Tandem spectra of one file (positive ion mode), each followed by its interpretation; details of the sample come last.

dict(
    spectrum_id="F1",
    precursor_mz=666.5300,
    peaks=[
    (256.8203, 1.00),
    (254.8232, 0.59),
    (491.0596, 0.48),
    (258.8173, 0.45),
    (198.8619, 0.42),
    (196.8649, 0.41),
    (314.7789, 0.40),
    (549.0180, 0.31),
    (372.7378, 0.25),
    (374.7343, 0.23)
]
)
Likely inorganic or metal-containing ion. (p = 0.65). RT 3.0 min.

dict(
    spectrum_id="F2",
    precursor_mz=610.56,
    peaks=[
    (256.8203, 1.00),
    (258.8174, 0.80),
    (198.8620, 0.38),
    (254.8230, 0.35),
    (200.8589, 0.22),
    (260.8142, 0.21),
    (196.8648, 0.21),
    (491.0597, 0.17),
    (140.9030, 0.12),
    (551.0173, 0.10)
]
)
Likely inorganic or metal-containing ion. (p = 0.80). RT 3.0 min.

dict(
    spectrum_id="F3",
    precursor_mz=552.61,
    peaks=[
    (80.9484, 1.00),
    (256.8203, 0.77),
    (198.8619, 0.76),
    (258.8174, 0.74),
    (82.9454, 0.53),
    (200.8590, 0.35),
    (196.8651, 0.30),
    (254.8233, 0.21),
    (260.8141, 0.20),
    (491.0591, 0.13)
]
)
Likely inorganic or metal-containing ion. (p = 0.65). RT 3.1 min.

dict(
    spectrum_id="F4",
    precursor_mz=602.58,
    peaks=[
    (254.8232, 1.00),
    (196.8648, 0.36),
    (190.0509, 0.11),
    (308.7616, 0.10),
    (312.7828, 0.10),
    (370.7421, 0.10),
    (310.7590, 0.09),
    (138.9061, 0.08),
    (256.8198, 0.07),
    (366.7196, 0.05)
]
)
Likely inorganic or metal-containing ion. (p = 0.80). RT 3.1 min.

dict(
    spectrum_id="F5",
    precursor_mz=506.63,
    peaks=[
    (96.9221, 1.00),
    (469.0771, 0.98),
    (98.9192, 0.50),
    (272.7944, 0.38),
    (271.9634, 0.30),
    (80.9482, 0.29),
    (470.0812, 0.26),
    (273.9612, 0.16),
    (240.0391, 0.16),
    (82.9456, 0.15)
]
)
Likely inorganic or metal-containing ion. (p = 0.65). RT 3.1 min.

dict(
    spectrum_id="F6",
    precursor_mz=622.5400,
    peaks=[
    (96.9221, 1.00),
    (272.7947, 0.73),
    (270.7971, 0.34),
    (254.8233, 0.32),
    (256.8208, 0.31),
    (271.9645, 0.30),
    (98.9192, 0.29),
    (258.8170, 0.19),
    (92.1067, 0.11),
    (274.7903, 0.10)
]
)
Likely inorganic or metal-containing ion. (p = 0.65). RT 3.1 min.

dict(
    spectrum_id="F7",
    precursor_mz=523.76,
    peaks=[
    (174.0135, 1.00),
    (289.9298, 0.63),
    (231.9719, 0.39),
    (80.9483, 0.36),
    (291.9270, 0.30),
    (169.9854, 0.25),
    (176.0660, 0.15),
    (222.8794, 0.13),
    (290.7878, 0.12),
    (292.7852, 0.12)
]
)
Likely inorganic or metal-containing ion. (p = 0.80). RT 3.1 min.

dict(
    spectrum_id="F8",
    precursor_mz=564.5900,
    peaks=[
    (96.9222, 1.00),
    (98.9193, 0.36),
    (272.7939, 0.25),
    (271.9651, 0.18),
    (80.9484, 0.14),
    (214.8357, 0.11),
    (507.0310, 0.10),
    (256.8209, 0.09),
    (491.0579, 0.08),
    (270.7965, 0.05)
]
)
Likely inorganic or metal-containing ion. (p = 0.65). RT 3.1 min.

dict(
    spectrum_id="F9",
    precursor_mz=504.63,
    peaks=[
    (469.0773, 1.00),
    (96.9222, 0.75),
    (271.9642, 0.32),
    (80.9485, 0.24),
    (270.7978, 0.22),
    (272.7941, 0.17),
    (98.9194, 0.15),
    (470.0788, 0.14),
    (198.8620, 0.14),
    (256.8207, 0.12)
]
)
Likely inorganic or metal-containing ion. (p = 0.65). RT 3.1 min.

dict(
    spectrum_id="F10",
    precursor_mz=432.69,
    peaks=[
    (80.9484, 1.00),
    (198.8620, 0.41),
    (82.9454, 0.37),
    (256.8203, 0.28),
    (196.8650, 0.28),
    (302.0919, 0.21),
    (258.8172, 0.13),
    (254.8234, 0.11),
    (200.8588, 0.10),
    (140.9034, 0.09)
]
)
Likely inorganic or metal-containing ion. (p = 0.80). RT 3.2 min.

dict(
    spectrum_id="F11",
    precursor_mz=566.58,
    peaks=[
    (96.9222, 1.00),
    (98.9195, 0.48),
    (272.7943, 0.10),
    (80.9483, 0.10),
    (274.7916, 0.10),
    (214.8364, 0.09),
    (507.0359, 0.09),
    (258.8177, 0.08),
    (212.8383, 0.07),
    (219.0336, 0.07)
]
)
Likely inorganic or metal-containing ion. (p = 0.65). RT 3.2 min.

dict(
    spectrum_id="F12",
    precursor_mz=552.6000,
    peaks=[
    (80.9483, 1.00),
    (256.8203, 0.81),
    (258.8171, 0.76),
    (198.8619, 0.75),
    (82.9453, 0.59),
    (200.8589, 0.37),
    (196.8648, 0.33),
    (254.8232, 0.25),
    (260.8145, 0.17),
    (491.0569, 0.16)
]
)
Likely inorganic or metal-containing ion. (p = 0.80). RT 3.3 min.

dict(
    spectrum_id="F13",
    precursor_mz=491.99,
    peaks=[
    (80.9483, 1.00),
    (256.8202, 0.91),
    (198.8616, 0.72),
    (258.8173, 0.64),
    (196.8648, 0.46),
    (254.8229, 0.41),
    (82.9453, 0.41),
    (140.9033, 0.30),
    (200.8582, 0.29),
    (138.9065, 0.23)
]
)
Likely inorganic or metal-containing ion. (p = 0.80). RT 3.3 min.

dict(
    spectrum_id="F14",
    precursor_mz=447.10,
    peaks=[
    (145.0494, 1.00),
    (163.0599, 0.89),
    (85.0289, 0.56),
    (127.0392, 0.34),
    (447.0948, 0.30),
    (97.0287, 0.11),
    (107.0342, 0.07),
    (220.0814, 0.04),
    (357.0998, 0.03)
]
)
Fragments with one fitting formula: 127.0392 C6H7O3+, 107.0342 C3H7O4+, 97.0287 C5H5O2+, 85.0289 C4H5O2+. RT 3.9 min.

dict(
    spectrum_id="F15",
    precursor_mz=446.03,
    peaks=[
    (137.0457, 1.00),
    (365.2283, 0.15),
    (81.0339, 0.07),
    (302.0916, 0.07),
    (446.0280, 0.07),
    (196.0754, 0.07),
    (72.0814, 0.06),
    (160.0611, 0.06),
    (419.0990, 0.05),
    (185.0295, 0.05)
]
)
Fragments with one fitting formula: 160.0611 C6H10NO4+, 81.0339 C5H5O+, 72.0814 C4H10N+. RT 3.9 min.

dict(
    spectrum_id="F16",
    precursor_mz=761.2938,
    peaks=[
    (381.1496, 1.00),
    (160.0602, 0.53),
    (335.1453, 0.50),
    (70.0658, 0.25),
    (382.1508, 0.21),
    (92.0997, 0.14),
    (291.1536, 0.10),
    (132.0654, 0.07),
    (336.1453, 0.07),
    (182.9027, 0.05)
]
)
The ion at 381.1496 would be the monomer if this is a proton-bound dimer. Fragments with one fitting formula: 132.0654 C5H10NO3+, 70.0658 C4H8N+. Commonly read as 70.0658 (proline immonium), though other structures fit. RT 4.0 min.

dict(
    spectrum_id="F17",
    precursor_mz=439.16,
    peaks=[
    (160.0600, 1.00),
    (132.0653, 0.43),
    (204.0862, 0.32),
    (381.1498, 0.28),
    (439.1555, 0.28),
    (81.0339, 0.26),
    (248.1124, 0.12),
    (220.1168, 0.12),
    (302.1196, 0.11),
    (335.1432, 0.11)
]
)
Fragments with one fitting formula: 132.0653 C5H10NO3+, 81.0339 C5H5O+. RT 4.0 min.

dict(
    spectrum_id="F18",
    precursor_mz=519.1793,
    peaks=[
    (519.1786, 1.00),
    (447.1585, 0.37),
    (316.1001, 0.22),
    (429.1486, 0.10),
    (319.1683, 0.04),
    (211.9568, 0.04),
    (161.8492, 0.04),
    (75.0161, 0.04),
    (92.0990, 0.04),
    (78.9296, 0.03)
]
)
Unknown. RT 4.6 min.

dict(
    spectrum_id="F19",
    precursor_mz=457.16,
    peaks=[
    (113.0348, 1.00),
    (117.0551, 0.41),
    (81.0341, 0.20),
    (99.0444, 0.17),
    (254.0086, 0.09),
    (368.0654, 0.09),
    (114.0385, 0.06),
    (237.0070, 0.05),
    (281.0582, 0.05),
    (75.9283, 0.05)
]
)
Fragments with one fitting formula: 117.0551 C5H9O3+, 113.0348 C4H5N2O2+, 99.0444 C5H7O2+, 81.0341 C5H5O+. RT 4.9 min.

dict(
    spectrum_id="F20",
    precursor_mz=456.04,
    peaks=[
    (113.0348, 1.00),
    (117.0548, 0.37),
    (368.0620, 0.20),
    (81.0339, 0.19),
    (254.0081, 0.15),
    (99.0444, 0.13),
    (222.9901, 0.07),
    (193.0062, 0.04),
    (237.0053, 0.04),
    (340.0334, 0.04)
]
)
Fragments with one fitting formula: 117.0548 C5H9O3+, 113.0348 C4H5N2O2+, 99.0444 C5H7O2+, 81.0339 C5H5O+. RT 4.9 min.

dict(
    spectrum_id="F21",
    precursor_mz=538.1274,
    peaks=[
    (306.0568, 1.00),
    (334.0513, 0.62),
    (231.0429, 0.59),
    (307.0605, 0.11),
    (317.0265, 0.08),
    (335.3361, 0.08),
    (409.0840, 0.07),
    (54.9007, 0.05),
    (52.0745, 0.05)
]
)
Not annotated. RT 5.6 min.

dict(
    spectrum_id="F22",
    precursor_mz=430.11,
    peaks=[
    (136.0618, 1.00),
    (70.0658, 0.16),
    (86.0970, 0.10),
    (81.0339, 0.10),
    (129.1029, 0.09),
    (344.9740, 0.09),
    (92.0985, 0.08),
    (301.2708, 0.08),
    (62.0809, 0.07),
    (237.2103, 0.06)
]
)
Fragments with one fitting formula: 129.1029 C6H13N2O+, 86.0970 C5H12N+, 81.0339 C5H5O+, 70.0658 C4H8N+. Commonly read as 70.0658 (proline immonium), though other structures fit. RT 5.6 min.

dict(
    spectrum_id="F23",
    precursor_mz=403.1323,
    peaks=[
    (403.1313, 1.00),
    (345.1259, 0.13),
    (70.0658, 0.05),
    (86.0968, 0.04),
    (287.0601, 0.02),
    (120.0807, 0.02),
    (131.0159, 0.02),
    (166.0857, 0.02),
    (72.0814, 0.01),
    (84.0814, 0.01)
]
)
Fragments with one fitting formula: 120.0807 C8H10N+, 86.0968 C5H12N+, 84.0814 C5H10N+, 72.0814 C4H10N+, 70.0658 C4H8N+. Commonly read as 86.0968 (leucine or isoleucine immonium), 70.0658 (proline immonium), though other structures fit. RT 5.9 min.

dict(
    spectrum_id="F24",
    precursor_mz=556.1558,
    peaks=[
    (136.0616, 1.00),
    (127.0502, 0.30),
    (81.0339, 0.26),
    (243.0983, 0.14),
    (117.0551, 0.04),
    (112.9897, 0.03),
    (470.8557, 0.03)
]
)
Fragments with one fitting formula: 127.0502 C5H7N2O2+, 81.0339 C5H5O+. RT 5.9 min.

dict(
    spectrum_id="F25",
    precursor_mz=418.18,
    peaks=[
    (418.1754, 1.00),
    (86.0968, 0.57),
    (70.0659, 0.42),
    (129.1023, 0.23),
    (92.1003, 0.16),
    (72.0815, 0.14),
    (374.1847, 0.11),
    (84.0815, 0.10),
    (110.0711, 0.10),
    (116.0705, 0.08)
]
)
Fragments with one fitting formula: 129.1023 C6H13N2O+, 116.0705 C5H10NO2+, 110.0711 C5H8N3+, 86.0968 C5H12N+, 84.0815 C5H10N+, 72.0815 C4H10N+, 70.0659 C4H8N+. Commonly read as 110.0711 (histidine immonium), 86.0968 (leucine or isoleucine immonium), 84.0815 (lysine or pipecolate immonium), though other structures fit. RT 6.3 min.

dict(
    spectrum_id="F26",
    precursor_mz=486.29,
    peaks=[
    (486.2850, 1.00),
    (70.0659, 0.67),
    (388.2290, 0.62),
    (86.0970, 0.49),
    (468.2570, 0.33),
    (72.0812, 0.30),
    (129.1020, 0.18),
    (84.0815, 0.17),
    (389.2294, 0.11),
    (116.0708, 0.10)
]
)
Fragments with one fitting formula: 116.0708 C5H10NO2+, 86.0970 C5H12N+, 84.0815 C5H10N+, 72.0812 C4H10N+, 70.0659 C4H8N+. Commonly read as 86.0970 (leucine or isoleucine immonium), 84.0815 (lysine or pipecolate immonium), 70.0659 (proline immonium), though other structures fit. RT 6.3 min.

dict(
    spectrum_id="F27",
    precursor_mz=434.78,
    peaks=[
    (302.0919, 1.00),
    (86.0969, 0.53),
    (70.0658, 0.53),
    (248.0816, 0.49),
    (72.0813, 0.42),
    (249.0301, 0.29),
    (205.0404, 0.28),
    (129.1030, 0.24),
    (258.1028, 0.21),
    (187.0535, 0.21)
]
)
Fragments with one fitting formula: 129.1030 C6H13N2O+, 86.0969 C5H12N+, 72.0813 C4H10N+, 70.0658 C4H8N+. Commonly read as 86.0969 (leucine or isoleucine immonium), 70.0658 (proline immonium), though other structures fit. RT 6.4 min.

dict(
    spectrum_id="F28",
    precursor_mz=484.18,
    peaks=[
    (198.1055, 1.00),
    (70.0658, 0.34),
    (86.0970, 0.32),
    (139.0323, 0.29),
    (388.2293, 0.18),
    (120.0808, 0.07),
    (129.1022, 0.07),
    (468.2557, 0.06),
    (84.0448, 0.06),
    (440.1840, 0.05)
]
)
Fragments with one fitting formula: 120.0808 C8H10N+, 86.0970 C5H12N+, 84.0448 C4H6NO+, 70.0658 C4H8N+. Commonly read as 86.0970 (leucine or isoleucine immonium), 70.0658 (proline immonium), though other structures fit. RT 6.5 min.

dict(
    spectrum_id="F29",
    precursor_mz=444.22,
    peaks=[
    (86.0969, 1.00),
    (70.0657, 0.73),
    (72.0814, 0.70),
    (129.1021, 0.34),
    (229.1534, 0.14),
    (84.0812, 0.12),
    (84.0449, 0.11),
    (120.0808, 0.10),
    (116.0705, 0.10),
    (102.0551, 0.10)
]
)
Fragments with one fitting formula: 120.0808 C8H10N+, 116.0705 C5H10NO2+, 102.0551 C4H8NO2+, 86.0969 C5H12N+, 84.0812 C5H10N+, 84.0449 C4H6NO+, 72.0814 C4H10N+, 70.0657 C4H8N+. Commonly read as 86.0969 (leucine or isoleucine immonium), 70.0657 (proline immonium), though other structures fit. RT 6.6 min.

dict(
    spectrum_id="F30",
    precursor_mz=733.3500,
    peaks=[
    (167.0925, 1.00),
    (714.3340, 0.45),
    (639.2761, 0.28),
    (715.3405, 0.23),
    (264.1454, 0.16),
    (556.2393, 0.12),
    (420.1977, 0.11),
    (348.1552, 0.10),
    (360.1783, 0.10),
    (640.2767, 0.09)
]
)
Tentative composition C36H46N9O8+. The selected precursor is its M+1 isotope peak. (p = 0.60). RT 6.6 min.

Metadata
Organism or sample type: Theonella swinhoei
Mass spectrometer: Q Exactive
Preparation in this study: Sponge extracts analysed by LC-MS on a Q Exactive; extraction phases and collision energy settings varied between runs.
Project: Theonella swinhoei (white chemotype)
Accession: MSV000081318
